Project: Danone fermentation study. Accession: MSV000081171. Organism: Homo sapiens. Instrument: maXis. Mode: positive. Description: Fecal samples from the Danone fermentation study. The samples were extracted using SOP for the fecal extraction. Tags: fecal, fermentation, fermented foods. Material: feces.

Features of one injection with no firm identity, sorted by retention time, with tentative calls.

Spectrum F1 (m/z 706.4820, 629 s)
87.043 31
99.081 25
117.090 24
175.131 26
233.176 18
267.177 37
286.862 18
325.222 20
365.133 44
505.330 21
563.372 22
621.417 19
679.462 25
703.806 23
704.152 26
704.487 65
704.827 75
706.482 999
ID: By mass alone: 99.081 C6H11O+.

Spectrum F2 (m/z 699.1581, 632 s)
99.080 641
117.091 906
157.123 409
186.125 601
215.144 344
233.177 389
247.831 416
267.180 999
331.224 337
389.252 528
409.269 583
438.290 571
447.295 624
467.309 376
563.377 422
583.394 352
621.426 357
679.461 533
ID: By mass alone: 117.091 C6H13O2+.

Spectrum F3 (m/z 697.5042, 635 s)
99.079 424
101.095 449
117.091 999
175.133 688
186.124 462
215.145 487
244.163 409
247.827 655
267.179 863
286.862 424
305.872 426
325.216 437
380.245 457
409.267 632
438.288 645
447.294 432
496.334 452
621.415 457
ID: By mass alone: 117.091 C6H13O2+.

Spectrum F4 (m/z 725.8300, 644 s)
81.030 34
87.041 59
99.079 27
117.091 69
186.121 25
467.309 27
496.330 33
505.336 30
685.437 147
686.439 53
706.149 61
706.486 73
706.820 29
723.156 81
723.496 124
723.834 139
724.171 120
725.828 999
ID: By mass alone: 117.091 C6H13O2+.

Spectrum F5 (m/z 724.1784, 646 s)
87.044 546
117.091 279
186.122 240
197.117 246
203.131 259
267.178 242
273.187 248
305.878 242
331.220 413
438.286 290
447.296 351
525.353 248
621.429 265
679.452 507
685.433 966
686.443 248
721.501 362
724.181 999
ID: By mass alone: 117.091 C6H13O2+, 87.044 C4H7O2+.

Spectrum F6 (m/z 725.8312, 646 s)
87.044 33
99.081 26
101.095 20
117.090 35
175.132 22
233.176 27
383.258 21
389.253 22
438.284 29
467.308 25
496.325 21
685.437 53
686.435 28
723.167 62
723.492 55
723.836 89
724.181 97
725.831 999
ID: By mass alone: 99.081 C6H11O+, 87.044 C4H7O2+.

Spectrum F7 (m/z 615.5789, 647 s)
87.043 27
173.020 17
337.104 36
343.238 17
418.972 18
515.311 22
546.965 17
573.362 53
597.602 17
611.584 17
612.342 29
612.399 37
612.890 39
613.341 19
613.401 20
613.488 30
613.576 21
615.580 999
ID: Tentative composition C38H76N2NaO2+. Another ion of the same compound would help confirm this.

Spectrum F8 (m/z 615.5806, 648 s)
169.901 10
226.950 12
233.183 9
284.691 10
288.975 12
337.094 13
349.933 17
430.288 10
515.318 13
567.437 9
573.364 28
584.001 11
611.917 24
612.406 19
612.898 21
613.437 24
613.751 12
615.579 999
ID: Tentative composition C38H76N2NaO2+. Another ion of the same compound would help confirm this.

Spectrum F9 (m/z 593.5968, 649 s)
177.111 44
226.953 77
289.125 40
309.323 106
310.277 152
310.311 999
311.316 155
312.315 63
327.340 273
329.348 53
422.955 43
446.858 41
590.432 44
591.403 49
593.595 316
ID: Ion C38H77N2O2+, likely [M+H]+ of C38H76N2O2; structure open. A better scan would help confirm this.
Ranked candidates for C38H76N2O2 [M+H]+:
CCCCCCCCCCCCCCCCCC(=O)NCCNC(=O)CCCCCCCCCCCCCCCCC 0.35
CC(C)CCCCCCCCCCCCCCC(=O)NCCNC(=O)CCCCCCCCCCCCCCC(C)C 0.08
not listed 0.57
Annotated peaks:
593.595 = C38H77N2O2+ (precursor)
310.311 = C20H40NO+

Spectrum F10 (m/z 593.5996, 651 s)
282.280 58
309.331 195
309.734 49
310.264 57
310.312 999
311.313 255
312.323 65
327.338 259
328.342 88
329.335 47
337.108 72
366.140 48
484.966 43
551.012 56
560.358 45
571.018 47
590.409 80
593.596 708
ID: Tentative composition C38H77N2O2+. A better scan would help confirm this.

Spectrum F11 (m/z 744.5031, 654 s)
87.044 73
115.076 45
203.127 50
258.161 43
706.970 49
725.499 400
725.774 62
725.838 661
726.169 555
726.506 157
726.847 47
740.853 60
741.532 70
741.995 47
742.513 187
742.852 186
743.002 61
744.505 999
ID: By mass alone: 115.076 C6H11O2+, 87.044 C4H7O2+.

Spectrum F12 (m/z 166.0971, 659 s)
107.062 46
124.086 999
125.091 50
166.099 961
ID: Ion C8H12N3O+, likely [M+H]+ of C8H11N3O; structure open. A better scan would help confirm this.
Annotated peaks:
166.099 = C8H12N3O+ (precursor)
124.086 = C6H10N3+ loss of C2H2O

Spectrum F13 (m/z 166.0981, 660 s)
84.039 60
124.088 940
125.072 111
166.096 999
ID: Formula candidates: C8H12N3O+ (score 0.25, explains 44%). Precursor loses C2H2O to 124.088. By mass alone: 124.088 C6H10N3+.

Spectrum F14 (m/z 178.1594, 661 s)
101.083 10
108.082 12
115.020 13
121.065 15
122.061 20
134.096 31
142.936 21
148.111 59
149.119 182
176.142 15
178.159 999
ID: Ion C12H20N+, likely [M+H]+ of C12H19N; structure open. A better scan would help confirm this.
Ranked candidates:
triethyl(phenyl)azanium, CC[N+](CC)(CC)c1ccccc1 as [M]+ 0.12
N-ethyl-2,3,5,6-tetramethylaniline, CCNc1c(C)c(C)cc(C)c1C as [M+H]+ 0.06
4-methyl-2,6-dipropylpyridine, CCCc1cc(C)cc(CCC)n1 as [M+H]+ 0.03
not listed 0.79
Annotated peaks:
178.159 = C12H20N+ (precursor)
149.119 = C10H15N+•
148.111 = C10H14N+ loss of C2H6
134.096 = C9H12N+ loss of C3H8

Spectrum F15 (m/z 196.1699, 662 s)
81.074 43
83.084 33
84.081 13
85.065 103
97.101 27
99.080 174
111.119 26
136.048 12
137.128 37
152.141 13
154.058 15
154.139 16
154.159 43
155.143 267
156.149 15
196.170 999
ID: Tentative composition C12H22NO+.
Annotated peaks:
196.170 = C12H22NO+ (precursor)
155.143 = C10H19O+ loss of C2H3N
154.159 = C10H20N+ loss of C2H2O
99.080 = C6H11O+ loss of C6H11N
97.101 = C7H13+ loss of C5H9NO
85.065 = C5H9O+
84.081 = C5H10N+
